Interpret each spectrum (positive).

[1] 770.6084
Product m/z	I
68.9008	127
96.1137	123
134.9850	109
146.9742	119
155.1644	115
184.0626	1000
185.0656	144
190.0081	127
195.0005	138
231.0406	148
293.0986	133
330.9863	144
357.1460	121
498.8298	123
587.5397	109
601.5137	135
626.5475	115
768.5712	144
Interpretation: Best ion formula, uncertain: C44H85NO7P+. This scan alone may not settle the call. Much of the strong signal is not assigned to this ion. It comes off at 6.8 min.

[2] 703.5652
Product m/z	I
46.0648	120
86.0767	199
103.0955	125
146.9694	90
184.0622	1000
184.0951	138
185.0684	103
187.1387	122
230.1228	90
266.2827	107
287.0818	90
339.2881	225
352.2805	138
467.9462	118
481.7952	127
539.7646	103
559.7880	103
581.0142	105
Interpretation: Best ion formula, uncertain: C39H78N2O6P+. The selected precursor is its M+2 isotope peak. Estimated probability 0.55. It comes off at 6.9 min.

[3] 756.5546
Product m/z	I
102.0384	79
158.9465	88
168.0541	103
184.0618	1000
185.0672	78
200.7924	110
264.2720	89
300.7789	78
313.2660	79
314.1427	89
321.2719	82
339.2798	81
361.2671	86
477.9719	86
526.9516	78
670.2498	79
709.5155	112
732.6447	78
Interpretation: Best ion formula, uncertain: C42H79NO8P+. This scan alone may not settle the call. It comes off at 7.1 min.

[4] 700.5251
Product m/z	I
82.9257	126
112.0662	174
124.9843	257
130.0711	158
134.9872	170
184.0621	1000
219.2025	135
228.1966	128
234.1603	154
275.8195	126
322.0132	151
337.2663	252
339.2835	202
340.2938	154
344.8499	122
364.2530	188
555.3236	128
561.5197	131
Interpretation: Best ion formula, uncertain: C39H75NO7P+. It comes off at 7.2 min.

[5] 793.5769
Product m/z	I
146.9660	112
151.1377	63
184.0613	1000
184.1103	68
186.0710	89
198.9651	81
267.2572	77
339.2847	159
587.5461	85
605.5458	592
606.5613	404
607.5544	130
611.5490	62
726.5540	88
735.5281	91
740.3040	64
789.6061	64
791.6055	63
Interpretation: Best ion formula, uncertain: C42H83NO10P+. The selected precursor is its M+1 isotope peak. Estimated probability 0.72. It comes off at 8.3 min.

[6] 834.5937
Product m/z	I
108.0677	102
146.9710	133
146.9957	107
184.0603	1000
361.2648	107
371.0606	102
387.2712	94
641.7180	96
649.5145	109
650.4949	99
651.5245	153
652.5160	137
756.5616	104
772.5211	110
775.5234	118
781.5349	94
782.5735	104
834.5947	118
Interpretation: Losses from the precursor: C3H9N to 775.5234. No formula scored well. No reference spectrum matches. It comes off at 9.9 min.

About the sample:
Mass spectrometer: maXis
Method: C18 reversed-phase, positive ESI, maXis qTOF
Run type: blank
Project: Cross Sectional CF Sputum Samples
